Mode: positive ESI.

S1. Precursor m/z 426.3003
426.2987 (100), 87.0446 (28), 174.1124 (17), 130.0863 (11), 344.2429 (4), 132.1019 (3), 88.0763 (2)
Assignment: Tentatively Jervine, CC1=C2C(=O)C3C(CC=C4CC(O)CCC43C)C2CCC12OC1CC(C)CNC1C2C (C27H39NO3, [M+H]+). Retention time: 3.5 min.
Candidates for C27H39NO3 [M+H]+, with the chance of each: Jervine, CC1=C2C(=O)C3C(CC=C4CC(O)CCC43C)C2CCC12OC1CC(C)CNC1C2C, p=62%; other, p=38%
Fragment ions: 426.2987 C27H40NO3+ (precursor); 174.1124 C8H16NO3+; 132.1019 C6H14NO2+; 130.0863 C6H12NO2+; 88.0763 C4H10NO+; 87.0446 C4H7O2+

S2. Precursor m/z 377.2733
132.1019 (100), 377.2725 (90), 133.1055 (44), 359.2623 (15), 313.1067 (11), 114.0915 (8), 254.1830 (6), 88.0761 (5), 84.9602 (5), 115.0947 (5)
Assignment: Losses from the precursor: H2O to 359.2623. By mass alone: 132.1019 C6H14NO2+, 114.0915 C6H12NO+. Retention time: 3.6 min.

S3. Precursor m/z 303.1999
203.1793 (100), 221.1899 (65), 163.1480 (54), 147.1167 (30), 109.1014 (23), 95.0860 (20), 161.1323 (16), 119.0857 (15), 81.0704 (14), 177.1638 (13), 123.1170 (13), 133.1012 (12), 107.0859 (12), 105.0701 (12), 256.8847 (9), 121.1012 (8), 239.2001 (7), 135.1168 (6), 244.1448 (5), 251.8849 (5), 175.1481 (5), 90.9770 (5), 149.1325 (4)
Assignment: Ranked ion formulas (unconfirmed): C16H31O3S+ 0.53. If C16H31O3S+: fragment formulas: 239.2001 C15H27O2+, 221.1899 C15H25O+, 203.1793 C15H23+, 177.1638 C13H21+, 175.1481 C13H19+, 163.1480 C12H19+, 161.1323 C12H17+, 149.1325 C11H17+, 147.1167 C11H15+, 135.1168 C10H15+, 133.1012 C10H13+, 123.1170 C9H15+, 121.1012 C9H13+, 119.0857 C9H11+, 109.1014 C8H13+, 107.0859 C8H11+, 105.0701 C8H9+, 95.0860 C7H11+, 81.0704 C6H9+. Retention time: 3.7 min.

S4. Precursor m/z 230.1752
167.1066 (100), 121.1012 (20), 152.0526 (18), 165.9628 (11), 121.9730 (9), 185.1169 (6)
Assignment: Ranked ion formulas (unconfirmed): C12H24NO3+ 0.61. The first would be C12H23NO3 as [M+H]+. If C12H24NO3+: main product ions: 185.1169 C10H17O3+, 167.1066 C10H15O2+, 121.1012 C9H13+. Retention time: 3.7 min.

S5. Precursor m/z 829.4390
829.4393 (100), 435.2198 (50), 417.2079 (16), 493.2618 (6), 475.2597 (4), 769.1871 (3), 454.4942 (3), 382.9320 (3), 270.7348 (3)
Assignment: Tentatively Cellulose hydroxyethylate, CC(O)COCC1OC(OC2C(COCC(C)O)OC(OCC(C)O)C(OCC(C)O)C2OCC(C)O)C(OCC(C)O)C(OCC(C)O)C1OCC(C)O or a related isomer (C36H70O19, [M+Na]+). Retention time: 3.8 min.
Candidates for C36H70O19 [M+Na]+, with the chance of each: Cellulose hydroxyethylate, CC(O)COCC1OC(OC2C(COCC(C)O)OC(OCC(C)O)C(OCC(C)O)C2OCC(C)O)C(OCC(C)O)C(OCC(C)O)C1OCC(C)O, p=36%; CC(O)COCC1OC(OC2(COCC(C)O)OC(COCC(C)O)C(OCC(C)O)C2OCC(C)O)C(OCC(C)O)C(OCC(C)O)C1OCC(C)O, p=25%; other, p=39%
Fragment ions: 829.4393 C36H70NaO19+ (precursor); 493.2618 C21H42NaO11+; 435.2198 C18H36NaO10+; 417.2079 C27H29O4+

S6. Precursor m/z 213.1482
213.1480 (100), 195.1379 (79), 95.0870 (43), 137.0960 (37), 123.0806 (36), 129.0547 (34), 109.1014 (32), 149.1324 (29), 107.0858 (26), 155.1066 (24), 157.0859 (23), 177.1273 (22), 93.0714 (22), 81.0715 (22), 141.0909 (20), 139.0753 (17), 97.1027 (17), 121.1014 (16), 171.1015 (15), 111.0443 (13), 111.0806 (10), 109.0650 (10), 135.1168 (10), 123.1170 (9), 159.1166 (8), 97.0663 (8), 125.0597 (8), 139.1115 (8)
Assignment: Likely formula C12H20O3 ([M+H]+, ion C12H21O3+). Retention time: 4.1 min.
Fragment ions: 213.1480 C12H21O3+ (precursor); 195.1379 C12H19O2+; 177.1273 C12H17O+; 171.1015 C9H15O3+; 159.1166 C12H15+; 157.0859 C8H13O3+; 155.1066 C9H15O2+; 149.1324 C11H17+; 141.0909 C8H13O2+; 139.1115 C9H15O+; 139.0753 C8H11O2+; 137.0960 C9H13O+; 135.1168 C10H15+; 129.0547 C6H9O3+; 125.0597 C7H9O2+; 123.1170 C9H15+; 123.0806 C8H11O+; 121.1014 C9H13+; 111.0806 C7H11O+; 111.0443 C6H7O2+; 109.1014 C8H13+; 109.0650 C7H9O+; 107.0858 C8H11+

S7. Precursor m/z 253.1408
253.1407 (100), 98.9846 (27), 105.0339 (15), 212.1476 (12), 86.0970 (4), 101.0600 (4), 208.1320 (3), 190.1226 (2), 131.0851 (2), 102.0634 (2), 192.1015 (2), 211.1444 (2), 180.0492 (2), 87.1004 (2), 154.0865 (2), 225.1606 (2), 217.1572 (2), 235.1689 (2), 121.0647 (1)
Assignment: By mass alone: 101.0600 C5H9O2+, 86.0970 C5H12N+. Often a marker: 86.0970 (leucine or isoleucine immonium); isomers are possible. Retention time: 4.1 min.

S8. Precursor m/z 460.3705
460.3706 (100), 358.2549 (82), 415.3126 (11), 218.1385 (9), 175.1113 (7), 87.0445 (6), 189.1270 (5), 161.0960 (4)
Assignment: Losses from the precursor: C2H7N to 415.3126. By mass alone: 87.0445 C4H7O2+. Retention time: 4.1 min.

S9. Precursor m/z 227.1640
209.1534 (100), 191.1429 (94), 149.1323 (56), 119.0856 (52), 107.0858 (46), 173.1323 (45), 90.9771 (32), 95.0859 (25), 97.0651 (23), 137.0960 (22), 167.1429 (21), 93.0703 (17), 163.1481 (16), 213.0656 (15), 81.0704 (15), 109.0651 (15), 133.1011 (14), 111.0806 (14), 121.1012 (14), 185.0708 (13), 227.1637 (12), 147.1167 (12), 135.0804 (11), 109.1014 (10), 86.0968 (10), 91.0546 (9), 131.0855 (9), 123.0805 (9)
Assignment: Losses from the precursor: H2O to 209.1534, 2 H2O to 191.1429, 3 H2O to 173.1323, C2H4O2 to 167.1429. By mass alone: 163.1481 C12H19+, 149.1323 C11H17+, 137.0960 C9H13O+, 123.0805 C8H11O+, 121.1012 C9H13+, 111.0806 C7H11O+, 109.1014 C8H13+, 109.0651 C7H9O+, 107.0858 C8H11+, 97.0651 C6H9O+, 95.0859 C7H11+, 93.0703 C7H9+, 81.0704 C6H9+. Retention time: 4.2 min.

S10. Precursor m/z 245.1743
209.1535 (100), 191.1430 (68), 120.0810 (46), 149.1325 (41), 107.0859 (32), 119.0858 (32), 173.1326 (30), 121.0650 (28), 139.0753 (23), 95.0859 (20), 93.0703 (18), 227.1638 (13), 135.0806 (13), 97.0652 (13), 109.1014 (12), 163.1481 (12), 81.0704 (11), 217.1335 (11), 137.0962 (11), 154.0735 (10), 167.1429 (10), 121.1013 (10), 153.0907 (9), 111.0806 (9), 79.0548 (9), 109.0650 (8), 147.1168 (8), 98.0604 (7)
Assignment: Losses from the precursor: H2O to 227.1638, 2 H2O to 209.1535, 3 H2O to 191.1430. By mass alone: 120.0810 C8H10N+, 111.0806 C7H11O+, 109.1014 C8H13+, 97.0652 C6H9O+, 95.0859 C7H11+, 81.0704 C6H9+. Often a marker: 120.0810 (phenylalanine immonium); isomers are possible. Retention time: 4.2 min.

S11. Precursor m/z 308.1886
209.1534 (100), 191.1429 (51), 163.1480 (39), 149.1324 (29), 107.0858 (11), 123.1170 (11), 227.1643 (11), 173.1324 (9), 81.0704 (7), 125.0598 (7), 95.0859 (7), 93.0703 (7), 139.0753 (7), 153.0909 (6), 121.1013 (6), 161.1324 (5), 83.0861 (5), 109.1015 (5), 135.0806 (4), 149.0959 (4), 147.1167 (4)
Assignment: Ranked ion formulas (unconfirmed): C14H30NO4S+ 0.85. The first would be C14H29NO4S as [M+H]+. If C14H30NO4S+: fragment formulas: 227.1643 C13H23O3+, 209.1534 C13H21O2+, 191.1429 C13H19O+, 173.1324 C13H17+, 163.1480 C12H19+, 161.1324 C12H17+, 153.0909 C9H13O2+, 149.1324 C11H17+, 149.0959 C10H13O+, 147.1167 C11H15+, 139.0753 C8H11O2+, 135.0806 C9H11O+, 125.0598 C7H9O2+, 123.1170 C9H15+, 121.1013 C9H13+, 109.1015 C8H13+, 107.0858 C8H11+, 95.0859 C7H11+, 93.0703 C7H9+, 83.0861 C6H11+, 81.0704 C6H9+. Retention time: 4.4 min.

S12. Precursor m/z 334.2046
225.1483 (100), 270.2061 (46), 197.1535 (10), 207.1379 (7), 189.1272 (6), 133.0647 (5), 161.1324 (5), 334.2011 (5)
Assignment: Ranked ion formulas (unconfirmed): C16H32NO4S+ 0.84. The first would be C16H31NO4S as [M+H]+. If C16H32NO4S+: assigned ions: 270.2061 C15H28NO3+, 225.1483 C13H21O3+, 207.1379 C13H19O2+, 197.1535 C12H21O2+, 189.1272 C13H17O+, 161.1324 C12H17+, 133.0647 C9H9O+. Retention time: 4.5 min.

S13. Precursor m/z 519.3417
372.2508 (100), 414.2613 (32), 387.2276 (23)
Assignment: Tentative composition C27H48N2NaO6+. This ion alone may not settle the call. Retention time: 4.5 min.
Fragment ions: 414.2613 C23H37NNaO4+; 387.2276 C20H32N2NaO4+; 372.2508 C21H35NNaO3+

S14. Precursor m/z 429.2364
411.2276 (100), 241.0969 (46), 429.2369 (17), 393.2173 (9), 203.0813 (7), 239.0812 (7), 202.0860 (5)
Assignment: Ranked ion formulas (unconfirmed): C24H33N2O5+ 0.49. Losses from the precursor: H2O to 411.2276. Retention time: 4.9 min.

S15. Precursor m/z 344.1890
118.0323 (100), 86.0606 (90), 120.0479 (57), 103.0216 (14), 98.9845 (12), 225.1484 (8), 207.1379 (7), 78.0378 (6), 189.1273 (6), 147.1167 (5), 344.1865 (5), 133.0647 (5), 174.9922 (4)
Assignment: Likely formula C17H29NO4S ([M+H]+, ion C17H30NO4S+). Retention time: 5.3 min.
Fragment ions: 344.1865 C17H30NO4S+ (precursor); 225.1484 C13H21O3+; 207.1379 C13H19O2+; 189.1273 C13H17O+; 147.1167 C11H15+; 133.0647 C9H9O+; 120.0479 C4H10NOS+; 118.0323 C4H8NOS+; 103.0216 C4H7OS+; 86.0606 C4H8NO+; 78.0378 C2H8NS+

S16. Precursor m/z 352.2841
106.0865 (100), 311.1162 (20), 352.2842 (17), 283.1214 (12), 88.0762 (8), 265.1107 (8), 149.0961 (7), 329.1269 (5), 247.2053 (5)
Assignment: Tentative composition C21H38NO3+. Retention time: 5.3 min.
Candidates for C21H37NO3 [M+H]+, with the chance of each: CCC(C)(C)c1cc(CN(CCO)CCO)c(O)c(C(C)(C)CC)c1, p=26%; CCC(C)(C)c1cc(CN(CCO)CCO)cc(C(C)(C)CC)c1O, p=16%; other, p=58%
Fragment ions: 352.2842 C21H38NO3+ (precursor); 247.2053 C17H27O+; 149.0961 C10H13O+; 106.0865 C4H12NO2+; 88.0762 C4H10NO+

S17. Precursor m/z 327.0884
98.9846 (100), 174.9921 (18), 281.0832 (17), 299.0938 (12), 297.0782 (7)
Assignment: Losses from the precursor: CO to 299.0938, CH2O2 to 281.0832. Retention time: 5.4 min.

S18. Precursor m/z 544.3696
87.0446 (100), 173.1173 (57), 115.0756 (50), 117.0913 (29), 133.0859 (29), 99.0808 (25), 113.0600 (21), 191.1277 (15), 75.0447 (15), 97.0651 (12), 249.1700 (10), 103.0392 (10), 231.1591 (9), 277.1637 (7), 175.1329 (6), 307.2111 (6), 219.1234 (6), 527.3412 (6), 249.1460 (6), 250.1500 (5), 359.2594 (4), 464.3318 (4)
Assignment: Ranked ion formulas (unconfirmed): C25H54NO11+ 0.72. The first would be C25H50O11 as [M+NH4]+. If C25H54NO11+: main product ions: 527.3412 C25H51O11+, 307.2111 C15H31O6+, 249.1700 C12H25O5+, 231.1591 C12H23O4+, 219.1234 C10H19O5+, 191.1277 C9H19O4+, 175.1329 C9H19O3+, 173.1173 C9H17O3+, 133.0859 C6H13O3+, 117.0913 C6H13O2+, 115.0756 C6H11O2+, 113.0600 C6H9O2+, 103.0392 C4H7O3+, 99.0808 C6H11O+, 97.0651 C6H9O+, 87.0446 C4H7O2+, 75.0447 C3H7O2+. Retention time: 5.4 min.

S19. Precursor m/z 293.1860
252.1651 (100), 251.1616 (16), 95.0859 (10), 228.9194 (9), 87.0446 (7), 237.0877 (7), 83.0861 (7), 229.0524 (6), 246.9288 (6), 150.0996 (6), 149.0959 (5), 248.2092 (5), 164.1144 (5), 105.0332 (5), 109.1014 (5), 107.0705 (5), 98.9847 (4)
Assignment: Tentative composition C16H25N2O3+. Much of the strong signal is not assigned to this ion. Retention time: 5.5 min.

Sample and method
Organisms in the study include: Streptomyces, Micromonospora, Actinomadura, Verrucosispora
Acquired on: Q Exactive
Extract: ethyl acetate
Material: bacterial culture crude extract
Medium: medium A1
Strain: PTE-006
Time: 7 days
Method: Q Exactive, C18, positive mode
Study: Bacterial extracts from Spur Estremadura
